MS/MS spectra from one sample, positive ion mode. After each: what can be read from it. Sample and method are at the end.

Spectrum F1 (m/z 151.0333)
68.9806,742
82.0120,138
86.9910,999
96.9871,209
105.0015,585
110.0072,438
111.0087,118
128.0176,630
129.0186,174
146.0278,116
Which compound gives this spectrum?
Probably not a sample metabolite as such: magnesium adduct ion, MgC5H7N2O2+. Observed at 0.2 min.

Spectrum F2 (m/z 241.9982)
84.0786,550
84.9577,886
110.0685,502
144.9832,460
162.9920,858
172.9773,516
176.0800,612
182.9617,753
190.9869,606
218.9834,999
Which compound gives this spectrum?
Reads as inorganic or metal-containing ion. Observed at 0.2 min.

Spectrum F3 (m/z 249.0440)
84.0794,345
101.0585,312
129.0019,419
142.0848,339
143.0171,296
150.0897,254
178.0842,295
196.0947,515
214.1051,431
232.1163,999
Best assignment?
Not annotated. Observed at 0.2 min.

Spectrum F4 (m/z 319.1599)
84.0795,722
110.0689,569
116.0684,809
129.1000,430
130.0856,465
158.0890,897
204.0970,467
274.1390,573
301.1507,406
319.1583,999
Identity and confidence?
By mass alone: 130.0856 C6H12NO2+, 116.0684 C5H10NO2+, 84.0795 C5H10N+. Possible markers: 84.0795 (lysine or pipecolate immonium). Observed at 0.2 min.

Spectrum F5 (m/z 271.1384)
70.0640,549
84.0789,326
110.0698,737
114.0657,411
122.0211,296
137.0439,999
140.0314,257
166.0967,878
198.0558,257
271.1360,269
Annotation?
Ion C11H19N4O4+, likely [M+H]+ of C11H18N4O4; structure open. Likely class: Carboxylic acids and derivatives. This scan alone may not settle the call. Observed at 0.4 min.
Assigned peaks: 271.1360 C11H19N4O4+ (precursor) | 140.0314 C4H4N4O2+• | 137.0439 C5H5N4O+ | 122.0211 C4H2N4O+• | 114.0657 C4H8N3O+ | 110.0698 C5H8N3+ | 84.0789 C5H10N+ | 70.0640 C4H8N+
Chance of each structure for C11H18N4O4 [M+H]+: CC(=O)NC(CCCNc1nc(O)c(C)[nH]1)C(=O)O, p=0.40 | not listed, p=0.60

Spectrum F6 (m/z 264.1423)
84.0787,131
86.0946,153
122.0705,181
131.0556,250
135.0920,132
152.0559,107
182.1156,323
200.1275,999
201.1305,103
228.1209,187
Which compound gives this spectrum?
Composition C11H22NO6+; not identified further. This scan alone may not settle the call. Observed at 0.4 min.

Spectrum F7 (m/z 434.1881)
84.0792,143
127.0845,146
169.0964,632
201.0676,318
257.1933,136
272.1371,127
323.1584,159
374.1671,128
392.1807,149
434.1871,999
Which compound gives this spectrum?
Ion C17H32N5O4S2+, likely [M+H]+ of C17H31N5O4S2; structure open. This scan alone may not settle the call. Observed at 0.4 min.
Assigned peaks: 434.1871 C17H32N5O4S2+ (precursor) | 257.1933 C12H25N4O2+ | 169.0964 C8H13N2O2+ | 127.0845 C6H11N2O+ | 84.0792 C5H10N+

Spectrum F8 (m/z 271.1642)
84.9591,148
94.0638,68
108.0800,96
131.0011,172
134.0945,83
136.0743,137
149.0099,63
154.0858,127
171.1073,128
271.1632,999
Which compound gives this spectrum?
Ion formula probably C13H23N2O4+. This scan alone may not settle the call. Observed at 2.0 min.

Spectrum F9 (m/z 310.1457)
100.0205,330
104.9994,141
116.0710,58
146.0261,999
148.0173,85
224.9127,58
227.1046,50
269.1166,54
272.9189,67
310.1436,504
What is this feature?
Ranked ion formulas (unconfirmed): C16H24NO3S+ (score 0.73, explains 70%). The first would be C16H23NO3S as [M+H]+. Assuming C16H24NO3S+: assigned ions: 269.1166 C14H21O3S+, 227.1046 C15H15O2+, 146.0261 C5H8NO2S+, 104.9994 C3H5O2S+, 100.0205 C4H6NS+. Observed at 2.3 min.

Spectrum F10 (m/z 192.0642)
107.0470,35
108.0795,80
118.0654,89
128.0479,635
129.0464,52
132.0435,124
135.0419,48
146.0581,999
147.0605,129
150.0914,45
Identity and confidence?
[M+H]+ of C10H9NO3, probably (2-oxo-2,3-dihydro-1H-indol-3-yl)acetic acid, O=C(O)CC1C(O)=Nc2ccccc21. Likely class: Indoles and derivatives. Observed at 2.5 min.
Assigned peaks: 146.0581 C9H8NO+ loss of CH2O2 | 135.0419 C8H7O2+ loss of C2H3NO | 132.0435 C8H6NO+ from *C1C(O)=Nc2ccccc21 | 128.0479 C9H6N+ loss of CH2O2 + H2O | 108.0795 C7H10N+ loss of C3O3
Chance of each structure for C10H9NO3 [M+H]+: (2-oxo-2,3-dihydro-1H-indol-3-yl)acetic acid, O=C(O)CC1C(O)=Nc2ccccc21, p=0.87 | not listed, p=0.13

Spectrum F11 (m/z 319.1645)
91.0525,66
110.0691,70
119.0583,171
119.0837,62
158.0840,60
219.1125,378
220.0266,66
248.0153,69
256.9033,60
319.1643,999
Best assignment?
Ion formula probably C17H23N2O4+. This scan alone may not settle the call. Observed at 2.5 min.

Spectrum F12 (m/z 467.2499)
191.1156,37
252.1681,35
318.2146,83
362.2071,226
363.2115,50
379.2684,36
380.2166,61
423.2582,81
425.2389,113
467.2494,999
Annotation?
Losses from the precursor: CO2 to 423.2582. Ranked ion formulas (unconfirmed): C27H35N2O5+ (score 0.28, explains 92%); C22H35N4O7+ (score 0.08, explains 96%). Observed at 2.6 min.

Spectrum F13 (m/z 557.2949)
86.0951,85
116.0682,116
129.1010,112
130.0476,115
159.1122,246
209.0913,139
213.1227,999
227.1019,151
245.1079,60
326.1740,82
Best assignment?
Ion formula probably C25H42N5O9+. The selected precursor is its M+1 isotope peak. Observed at 2.7 min.

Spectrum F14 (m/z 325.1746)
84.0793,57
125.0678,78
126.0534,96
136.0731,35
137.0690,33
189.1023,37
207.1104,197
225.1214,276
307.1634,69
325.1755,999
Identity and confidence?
Ranked ion formulas (unconfirmed): C16H25N2O5+ (score 0.81, explains 76%). The first would be C16H24N2O5 as [M+H]+. Assuming C16H25N2O5+: assigned ions: 307.1634 C16H23N2O4+, 225.1214 C11H17N2O3+, 207.1104 C11H15N2O2+, 137.0690 C7H9N2O+, 136.0731 C8H10NO+, 126.0534 C6H8NO2+, 84.0793 C5H10N+. Observed at 2.7 min.

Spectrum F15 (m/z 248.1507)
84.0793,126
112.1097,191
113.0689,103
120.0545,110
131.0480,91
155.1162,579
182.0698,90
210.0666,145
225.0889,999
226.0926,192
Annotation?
By mass alone: 112.1097 C7H14N+, 84.0793 C5H10N+. Observed at 2.8 min.

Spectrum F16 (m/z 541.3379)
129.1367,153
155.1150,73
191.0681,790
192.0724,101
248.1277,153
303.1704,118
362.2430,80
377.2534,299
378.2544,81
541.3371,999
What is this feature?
Ion C30H45N4O5+, likely [M+H]+ of C30H44N4O5; structure open. Observed at 2.9 min.
Assigned peaks: 541.3371 C30H45N4O5+ (precursor) | 362.2430 C25H32NO+ | 303.1704 C22H23O+ | 248.1277 C17H16N2+• | 191.0681 C11H11O3+ | 155.1150 C8H15N2O+ | 129.1367 C7H17N2+

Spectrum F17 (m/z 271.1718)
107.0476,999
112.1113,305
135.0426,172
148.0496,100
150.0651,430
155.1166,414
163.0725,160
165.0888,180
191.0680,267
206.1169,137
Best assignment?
By mass alone: 112.1113 C7H14N+. Observed at 2.9 min.

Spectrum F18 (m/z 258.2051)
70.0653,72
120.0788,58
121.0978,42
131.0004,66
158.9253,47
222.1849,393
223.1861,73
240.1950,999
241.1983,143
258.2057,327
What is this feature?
Ion C14H28NO3+, likely [M+H]+ of C14H27NO3; structure open. This scan alone may not settle the call. Observed at 3.0 min.
Assigned peaks: 258.2057 C14H28NO3+ (precursor) | 240.1950 C14H26NO2+ loss of H2O | 120.0788 C8H10N+ | 70.0653 C4H8N+
Chance of each structure for C14H27NO3 [M+H]+: CC1NC(CCCCCCCC(=O)O)CCC1O, p=0.11 | not listed, p=0.89

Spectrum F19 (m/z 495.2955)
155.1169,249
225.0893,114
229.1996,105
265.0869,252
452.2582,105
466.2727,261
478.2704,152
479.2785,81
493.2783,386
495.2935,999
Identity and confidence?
Ion formula probably C28H39N4O4+. This scan alone may not settle the call. Observed at 3.0 min.

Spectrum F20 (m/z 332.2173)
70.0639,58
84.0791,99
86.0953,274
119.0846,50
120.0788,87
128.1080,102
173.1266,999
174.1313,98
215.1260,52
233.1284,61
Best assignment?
[M+H]+ of C15H29N3O5; a weak lead is Ser-Ile-Leu, CCC(C)C(NC(=O)C(N)CO)C(=O)NC(CC(C)C)C(=O)O or something close to it. Likely class: Carboxylic acids and derivatives. Observed at 3.1 min.
Assigned peaks: 215.1260 C11H19O4+ | 173.1266 C8H17N2O2+ | 120.0788 C8H10N+ | 119.0846 C9H11+ | 86.0953 C5H12N+ | 84.0791 C5H10N+ | 70.0639 C4H8N+
Chance of each structure for C15H29N3O5 [M+H]+: Ser-Ile-Ile, CCC(C)C(NC(=O)C(NC(=O)C(N)CO)C(C)CC)C(=O)O, p=0.16 | Ser-Ile-Leu, CCC(C)C(NC(=O)C(N)CO)C(=O)NC(CC(C)C)C(=O)O, p=0.10 | Ser-Leu-Leu, CC(C)CC(NC(=O)C(CC(C)C)NC(=O)C(N)CO)C(=O)O, p=0.04 | Ser-Leu-Ile, CCC(C)C(NC(=O)C(CC(C)C)NC(=O)C(N)CO)C(=O)O, p=0.04 | not listed, p=0.66

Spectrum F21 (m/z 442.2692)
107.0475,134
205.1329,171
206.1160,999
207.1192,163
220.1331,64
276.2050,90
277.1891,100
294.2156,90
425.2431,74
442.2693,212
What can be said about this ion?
Ion C25H36N3O4+, likely [M+H]+ of C25H35N3O4; structure open. Likely class: Phenols. Observed at 3.1 min.
Assigned peaks: 442.2693 C25H36N3O4+ (precursor) | 294.2156 C16H28N3O2+ | 277.1891 C16H25N2O2+ | 276.2050 C16H26N3O+ | 206.1160 C12H16NO2+ | 107.0475 C7H7O+
Chance of each structure for C25H35N3O4 [M+H]+: NCCCCN(CCCNC(=O)CCc1ccc(O)cc1)C(=O)CCc1ccc(O)cc1 (in silico), p=0.11 | O=C(CCc1ccc(O)cc1)NCCCCNCCCNC(=O)CCc1ccc(O)cc1 (in silico), p=0.05 | not listed, p=0.84

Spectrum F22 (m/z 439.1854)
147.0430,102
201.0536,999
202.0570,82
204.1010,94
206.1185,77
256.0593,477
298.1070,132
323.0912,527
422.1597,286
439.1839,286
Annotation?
Ion C24H27N2O6+, likely [M+H]+ of C24H26N2O6; structure open. Observed at 3.3 min.
Assigned peaks: 439.1839 C24H27N2O6+ (precursor) | 323.0912 C22H13NO2+• | 256.0593 C14H10NO4+ | 204.1010 C12H14NO2+ | 201.0536 C12H9O3+ | 147.0430 C9H7O2+

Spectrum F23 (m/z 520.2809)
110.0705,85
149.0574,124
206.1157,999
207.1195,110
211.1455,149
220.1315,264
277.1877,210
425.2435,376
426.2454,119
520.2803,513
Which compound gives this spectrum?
Unassigned. Observed at 3.3 min.

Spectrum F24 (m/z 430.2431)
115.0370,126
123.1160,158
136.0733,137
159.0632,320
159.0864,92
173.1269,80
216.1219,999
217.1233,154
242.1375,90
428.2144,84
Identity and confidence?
[M+H]+ of C21H35NO8, probably COC(=O)CCC(=O)OCCN1C(C)(C)CC(OC(=O)CCC(=O)OC)CC1(C)C. Observed at 3.4 min.
Assigned peaks: 242.1375 C12H20NO4+ | 216.1219 C10H18NO4+ | 159.0632 C7H11O4+ from *CCOC(=O)CCC(=O)OC | 136.0733 C8H10NO+ | 123.1160 C9H15+ | 115.0370 C5H7O3+ from *C(=O)CCC(=O)OC
Chance of each structure for C21H35NO8 [M+H]+: COC(=O)CCC(=O)OCCN1C(C)(C)CC(OC(=O)CCC(=O)OC)CC1(C)C, p=0.75 | not listed, p=0.25

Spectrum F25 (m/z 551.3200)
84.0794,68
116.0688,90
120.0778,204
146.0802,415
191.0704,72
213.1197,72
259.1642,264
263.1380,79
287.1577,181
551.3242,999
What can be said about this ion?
By mass alone: 146.0802 C6H12NO3+, 116.0688 C5H10NO2+, 84.0794 C5H10N+. Possible markers: 84.0794 (lysine or pipecolate immonium). Observed at 3.5 min.

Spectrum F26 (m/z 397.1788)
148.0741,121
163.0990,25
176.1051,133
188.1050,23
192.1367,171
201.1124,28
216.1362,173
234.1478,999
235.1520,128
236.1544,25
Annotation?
Ion formula probably C19H29N2O5S+. Observed at 3.6 min.
Assigned peaks: 234.1478 C14H20NO2+ | 216.1362 C14H18NO+ | 192.1367 C12H18NO+ | 176.1051 C11H14NO+ | 148.0741 C9H10NO+

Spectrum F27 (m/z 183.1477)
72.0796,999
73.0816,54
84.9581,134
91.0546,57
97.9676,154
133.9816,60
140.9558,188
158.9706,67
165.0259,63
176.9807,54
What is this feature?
Ion formula probably C10H19N2O+. Observed at 3.7 min.
Assigned peaks: 72.0796 C4H10N+

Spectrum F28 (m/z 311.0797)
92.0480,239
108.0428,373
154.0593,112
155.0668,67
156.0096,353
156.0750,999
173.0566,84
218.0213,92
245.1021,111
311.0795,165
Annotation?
[M+H]+ of C12H14N4O4S, probably Sulfadimethoxine, COc1cc(NS(=O)(=O)c2ccc(N)cc2)nc(OC)n1. Likely class: Benzene and substituted derivatives. Observed at 3.9 min.
Assigned peaks: 311.0795 C12H15N4O4S+ (precursor) | 245.1021 C12H13N4O2+ loss of H2O2S | 218.0213 C6H8N3O4S+ from *S(=O)(=O)Nc1cc(OC)nc(OC)n1 | 156.0750 C6H10N3O2+ from *Nc1cc(OC)nc(OC)n1 | 156.0096 C6H6NO2S+ from *S(=O)(=O)c1ccc(N)cc1 | 154.0593 C6H8N3O2+ from *Nc1cc(OC)nc(OC)n1 | 108.0428 C6H6NO+ | 92.0480 C6H6N+ from *c1ccc(N)cc1
Chance of each structure for C12H14N4O4S [M+H]+: Sulfadimethoxine, COc1cc(NS(=O)(=O)c2ccc(N)cc2)nc(OC)n1, p=0.79 | sulphamoprine, COc1cc(OC)nc(NS(=O)(=O)c2ccc(N)cc2)n1, p=0.09 | Sulfadoxine, COc1ncnc(NS(=O)(=O)c2ccc(N)cc2)c1OC, p=0.05 | not listed, p=0.07

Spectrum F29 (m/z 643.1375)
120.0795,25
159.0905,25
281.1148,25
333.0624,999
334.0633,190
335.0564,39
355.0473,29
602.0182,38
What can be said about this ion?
Ion formula probably C24H28N8NaO8S2+. Observed at 3.9 min.

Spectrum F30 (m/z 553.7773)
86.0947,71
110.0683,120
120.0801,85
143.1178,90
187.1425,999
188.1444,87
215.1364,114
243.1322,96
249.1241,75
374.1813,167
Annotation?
By mass alone: 120.0801 C8H10N+, 86.0947 C5H12N+. Observed at 4.0 min.

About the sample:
Organism or sample type: Mus musculus
Acquired on: maXis
Preparation in this study: Samples extracted in 1:1 methanol/water with sulfamethazine, homogenized, dried and resuspended with sulfadimethoxine; C18 reversed-phase UHPLC-MS/MS on a Q-Exactive.
Material: feces
Treatment: control virus (no DREADD) with C21
Genotype: TH-Cre
Time: day 9 of C21
Keywords: mouse, enteric nervous system
Repository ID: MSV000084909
